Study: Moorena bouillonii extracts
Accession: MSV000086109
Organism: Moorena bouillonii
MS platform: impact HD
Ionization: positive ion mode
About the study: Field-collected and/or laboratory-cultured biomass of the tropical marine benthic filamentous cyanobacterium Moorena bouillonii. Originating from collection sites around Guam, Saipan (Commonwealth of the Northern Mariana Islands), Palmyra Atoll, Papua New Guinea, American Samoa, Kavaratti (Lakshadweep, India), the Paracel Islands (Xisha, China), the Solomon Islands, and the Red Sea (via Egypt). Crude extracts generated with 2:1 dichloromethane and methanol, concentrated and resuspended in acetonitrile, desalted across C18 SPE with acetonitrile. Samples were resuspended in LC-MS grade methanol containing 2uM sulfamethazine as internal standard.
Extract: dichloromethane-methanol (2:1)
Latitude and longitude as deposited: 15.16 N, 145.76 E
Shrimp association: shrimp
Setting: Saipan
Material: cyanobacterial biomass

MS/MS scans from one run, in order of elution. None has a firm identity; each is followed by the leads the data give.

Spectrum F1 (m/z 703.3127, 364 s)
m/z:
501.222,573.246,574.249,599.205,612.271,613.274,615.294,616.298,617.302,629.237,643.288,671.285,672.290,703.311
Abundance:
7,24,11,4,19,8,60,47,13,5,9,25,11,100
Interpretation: Precursor loses CH4O to 671.285. Formula candidates: C40H46F2N2O5P+ 0.84. Top candidate: [M+H]+ of C40H45F2N2O5P. Under C40H46F2N2O5P+: assigned ions: 671.285 C39H42F2N2O4P+, 643.288 C38H42F2N2O3P+, 629.237 C36H36F2N2O4P+.

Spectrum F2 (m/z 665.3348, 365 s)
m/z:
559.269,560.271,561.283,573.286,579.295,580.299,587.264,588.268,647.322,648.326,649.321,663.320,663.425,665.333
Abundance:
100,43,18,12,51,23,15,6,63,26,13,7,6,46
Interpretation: Likely formula C39H44N4O6 ([M+H]+, ion C39H45N4O6+). Class: Tetrapyrroles and derivatives. A better scan would help confirm this.
Peaks:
665.333 = C39H45N4O6+ precursor
647.322 = C39H43N4O5+
587.264 = C36H35N4O4+
579.295 = C35H39N4O4+
573.286 = C36H37N4O3+
561.283 = C32H39N3O6+•
559.269 = C35H35N4O3+

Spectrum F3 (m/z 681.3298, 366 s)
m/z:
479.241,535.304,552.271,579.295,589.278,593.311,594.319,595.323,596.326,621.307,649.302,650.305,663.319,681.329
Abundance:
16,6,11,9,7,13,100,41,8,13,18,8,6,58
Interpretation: Precursor loses CH4O to 649.302, C2H4O2 to 621.307.

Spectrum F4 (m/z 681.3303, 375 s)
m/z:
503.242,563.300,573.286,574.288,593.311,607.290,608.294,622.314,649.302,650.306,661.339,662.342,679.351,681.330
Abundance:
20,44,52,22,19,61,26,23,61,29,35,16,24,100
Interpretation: Precursor loses CH4O to 649.302.

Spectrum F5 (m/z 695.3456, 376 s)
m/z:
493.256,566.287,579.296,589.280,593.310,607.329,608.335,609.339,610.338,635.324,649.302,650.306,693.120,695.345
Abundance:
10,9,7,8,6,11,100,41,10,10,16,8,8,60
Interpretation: Likely formula C40H46N4O7 ([M+H]+, ion C40H47N4O7+). A better scan would help confirm this.
Peaks:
695.345 = C40H47N4O7+ precursor
649.302 = C38H41N4O6+
635.324 = C38H43N4O5+
607.329 = C37H43N4O4+
593.310 = C36H41N4O4+
589.280 = C36H37N4O4+
579.296 = C35H39N4O4+
566.287 = C31H40N3O7+

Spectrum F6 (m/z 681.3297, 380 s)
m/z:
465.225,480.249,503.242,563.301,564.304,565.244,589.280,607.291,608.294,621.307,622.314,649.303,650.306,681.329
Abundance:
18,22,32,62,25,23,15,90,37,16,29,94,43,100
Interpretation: Precursor loses CH4O to 649.303, C2H4O2 to 621.307.

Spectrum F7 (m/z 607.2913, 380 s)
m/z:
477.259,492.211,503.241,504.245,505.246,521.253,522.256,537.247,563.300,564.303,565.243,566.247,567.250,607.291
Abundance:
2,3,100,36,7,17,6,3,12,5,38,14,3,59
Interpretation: Precursor loses C3H6 to 565.243, CO2 to 563.300.

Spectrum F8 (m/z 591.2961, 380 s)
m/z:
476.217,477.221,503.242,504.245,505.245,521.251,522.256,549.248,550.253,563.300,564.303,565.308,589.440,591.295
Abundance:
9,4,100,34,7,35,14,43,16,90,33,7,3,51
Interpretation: Precursor loses CO to 563.300, C3H6 to 549.248.

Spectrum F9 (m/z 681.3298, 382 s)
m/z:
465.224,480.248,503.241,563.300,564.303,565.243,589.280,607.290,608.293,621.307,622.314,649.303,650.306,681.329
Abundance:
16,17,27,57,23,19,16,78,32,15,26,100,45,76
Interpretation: Precursor loses CH4O to 649.303, C2H4O2 to 621.307.

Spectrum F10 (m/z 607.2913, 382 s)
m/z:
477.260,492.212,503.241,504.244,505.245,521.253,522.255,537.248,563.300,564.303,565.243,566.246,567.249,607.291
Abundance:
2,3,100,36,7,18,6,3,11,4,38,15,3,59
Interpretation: Precursor loses C3H6 to 565.243, CO2 to 563.300.

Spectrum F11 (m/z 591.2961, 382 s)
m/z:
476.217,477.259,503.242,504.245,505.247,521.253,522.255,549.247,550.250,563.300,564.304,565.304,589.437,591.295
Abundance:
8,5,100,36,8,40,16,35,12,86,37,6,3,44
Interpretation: Precursor loses CO to 563.300, C3H6 to 549.247.

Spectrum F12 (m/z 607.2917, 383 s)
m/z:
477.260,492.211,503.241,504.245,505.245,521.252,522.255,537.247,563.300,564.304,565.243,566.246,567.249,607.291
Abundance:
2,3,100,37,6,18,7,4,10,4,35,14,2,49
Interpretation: Precursor loses C3H6 to 565.243, CO2 to 563.300.

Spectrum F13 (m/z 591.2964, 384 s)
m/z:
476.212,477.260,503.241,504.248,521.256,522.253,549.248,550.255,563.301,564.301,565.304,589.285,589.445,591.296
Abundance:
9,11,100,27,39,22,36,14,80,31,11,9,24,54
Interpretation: Precursor loses CO to 563.301, C3H6 to 549.248.

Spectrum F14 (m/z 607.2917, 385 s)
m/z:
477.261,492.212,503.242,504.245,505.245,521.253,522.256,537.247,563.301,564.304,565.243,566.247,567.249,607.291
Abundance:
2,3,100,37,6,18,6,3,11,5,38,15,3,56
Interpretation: Precursor loses C3H6 to 565.243, CO2 to 563.301.

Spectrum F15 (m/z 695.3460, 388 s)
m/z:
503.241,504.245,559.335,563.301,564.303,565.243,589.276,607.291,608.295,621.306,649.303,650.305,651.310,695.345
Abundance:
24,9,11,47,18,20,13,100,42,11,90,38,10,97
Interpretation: Likely formula C40H46N4O7 ([M+H]+, ion C40H47N4O7+).
Structure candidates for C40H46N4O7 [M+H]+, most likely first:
15% C=Cc1c(C)c2cc3nc(c4c5[nH]c(cc6nc(cc1[nH]2)C(C)=C6CC)c(C)c5C(=O)OC4(OCC)C(=O)OC)C(CCC(=O)OCCC)C3C (in silico)
85% something else
Peaks:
695.345 = C40H47N4O7+ precursor
649.303 = C38H41N4O6+
621.306 = C37H41N4O5+
607.291 = C36H39N4O5+
565.243 = C33H33N4O5+
563.301 = C35H39N4O3+

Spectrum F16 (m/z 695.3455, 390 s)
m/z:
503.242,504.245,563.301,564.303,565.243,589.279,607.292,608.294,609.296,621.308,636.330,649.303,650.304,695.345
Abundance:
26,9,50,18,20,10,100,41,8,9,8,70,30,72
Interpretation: Likely formula C40H46N4O7 ([M+H]+, ion C40H47N4O7+).
Structure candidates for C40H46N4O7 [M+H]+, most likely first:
15% C=Cc1c(C)c2cc3nc(c4c5[nH]c(cc6nc(cc1[nH]2)C(C)=C6CC)c(C)c5C(=O)OC4(OCC)C(=O)OC)C(CCC(=O)OCCC)C3C (in silico)
85% something else
Peaks:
695.345 = C40H47N4O7+ precursor
649.303 = C38H41N4O6+
621.308 = C37H41N4O5+
607.292 = C36H39N4O5+
589.279 = C33H39N3O7+•
565.243 = C33H33N4O5+
563.301 = C35H39N4O3+
503.242 = C31H35O6+

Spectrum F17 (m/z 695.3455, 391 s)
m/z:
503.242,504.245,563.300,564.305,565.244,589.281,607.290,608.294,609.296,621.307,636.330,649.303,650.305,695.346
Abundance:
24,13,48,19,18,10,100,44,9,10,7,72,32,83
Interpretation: Likely formula C40H46N4O7 ([M+H]+, ion C40H47N4O7+).
Structure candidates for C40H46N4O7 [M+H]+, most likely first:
15% C=Cc1c(C)c2cc3nc(c4c5[nH]c(cc6nc(cc1[nH]2)C(C)=C6CC)c(C)c5C(=O)OC4(OCC)C(=O)OC)C(CCC(=O)OCCC)C3C (in silico)
85% something else
Peaks:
695.346 = C40H47N4O7+ precursor
649.303 = C38H41N4O6+
621.307 = C37H41N4O5+
607.290 = C36H39N4O5+
589.281 = C36H37N4O4+
565.244 = C33H33N4O5+
504.245 = C38H32O+•

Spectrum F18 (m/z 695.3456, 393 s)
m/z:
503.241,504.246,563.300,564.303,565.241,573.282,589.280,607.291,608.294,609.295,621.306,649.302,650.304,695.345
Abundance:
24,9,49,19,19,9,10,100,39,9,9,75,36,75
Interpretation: Likely formula C40H46N4O7 ([M+H]+, ion C40H47N4O7+).
Structure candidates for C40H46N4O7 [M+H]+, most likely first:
15% C=Cc1c(C)c2cc3nc(c4c5[nH]c(cc6nc(cc1[nH]2)C(C)=C6CC)c(C)c5C(=O)OC4(OCC)C(=O)OC)C(CCC(=O)OCCC)C3C (in silico)
85% something else
Peaks:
695.345 = C40H47N4O7+ precursor
649.302 = C38H41N4O6+
621.306 = C37H41N4O5+
607.291 = C36H39N4O5+
589.280 = C36H37N4O4+

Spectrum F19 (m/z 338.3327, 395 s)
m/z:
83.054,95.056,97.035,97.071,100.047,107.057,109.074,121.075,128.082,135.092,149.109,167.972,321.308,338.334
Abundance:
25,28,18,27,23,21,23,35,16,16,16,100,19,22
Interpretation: Fragments with one fitting formula: 135.092 C8H11N2+, 128.082 C5H10N3O+.

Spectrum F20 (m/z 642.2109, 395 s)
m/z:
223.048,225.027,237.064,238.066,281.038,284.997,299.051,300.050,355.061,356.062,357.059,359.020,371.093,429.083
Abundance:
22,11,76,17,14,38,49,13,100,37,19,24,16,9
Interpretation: No annotation.

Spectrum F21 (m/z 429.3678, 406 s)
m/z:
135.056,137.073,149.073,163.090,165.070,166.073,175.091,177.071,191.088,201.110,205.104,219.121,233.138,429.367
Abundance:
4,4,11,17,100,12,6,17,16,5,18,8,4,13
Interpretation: Formula candidates: C24H49N2O4+ 0.21.

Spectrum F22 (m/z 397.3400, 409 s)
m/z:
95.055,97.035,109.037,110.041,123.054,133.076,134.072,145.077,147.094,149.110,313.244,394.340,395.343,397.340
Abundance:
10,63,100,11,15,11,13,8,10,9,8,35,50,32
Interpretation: Fragments with one fitting formula: 133.076 C8H9N2+.

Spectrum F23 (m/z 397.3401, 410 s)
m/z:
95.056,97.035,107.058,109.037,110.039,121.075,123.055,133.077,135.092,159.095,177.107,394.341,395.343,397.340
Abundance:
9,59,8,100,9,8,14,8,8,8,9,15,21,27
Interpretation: Fragments with one fitting formula: 135.092 C8H11N2+, 133.077 C8H9N2+.

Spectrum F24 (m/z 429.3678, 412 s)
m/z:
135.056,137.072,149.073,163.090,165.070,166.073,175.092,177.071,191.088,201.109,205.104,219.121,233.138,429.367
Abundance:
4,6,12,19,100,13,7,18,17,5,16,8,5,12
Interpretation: Formula candidates: C24H49N2O4+ 0.09.

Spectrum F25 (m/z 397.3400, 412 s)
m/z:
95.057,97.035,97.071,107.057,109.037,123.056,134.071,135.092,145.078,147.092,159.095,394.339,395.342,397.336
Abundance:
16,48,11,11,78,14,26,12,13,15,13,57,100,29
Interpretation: Fragments with one fitting formula: 147.092 C9H11N2+, 135.092 C8H11N2+.

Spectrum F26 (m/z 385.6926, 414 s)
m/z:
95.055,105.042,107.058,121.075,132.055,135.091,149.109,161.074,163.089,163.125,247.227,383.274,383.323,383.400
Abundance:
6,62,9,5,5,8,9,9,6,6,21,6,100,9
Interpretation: Fragments with one fitting formula: 135.091 C8H11N2+, 132.055 C7H6N3+.

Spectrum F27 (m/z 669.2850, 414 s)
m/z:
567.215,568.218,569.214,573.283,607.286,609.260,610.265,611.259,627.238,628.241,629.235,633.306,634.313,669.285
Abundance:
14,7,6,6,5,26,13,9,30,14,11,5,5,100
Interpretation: Precursor loses HCl to 633.306, C3H6 to 627.238.

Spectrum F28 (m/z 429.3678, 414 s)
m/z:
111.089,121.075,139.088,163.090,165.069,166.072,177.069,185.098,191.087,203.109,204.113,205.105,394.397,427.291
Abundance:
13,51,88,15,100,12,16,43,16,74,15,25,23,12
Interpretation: Unassigned.

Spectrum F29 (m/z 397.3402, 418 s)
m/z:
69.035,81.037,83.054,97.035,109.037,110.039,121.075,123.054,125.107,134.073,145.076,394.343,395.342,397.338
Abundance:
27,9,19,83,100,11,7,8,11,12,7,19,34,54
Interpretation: Fragments with one fitting formula: 145.076 C9H9N2+, 125.107 C7H13N2+.
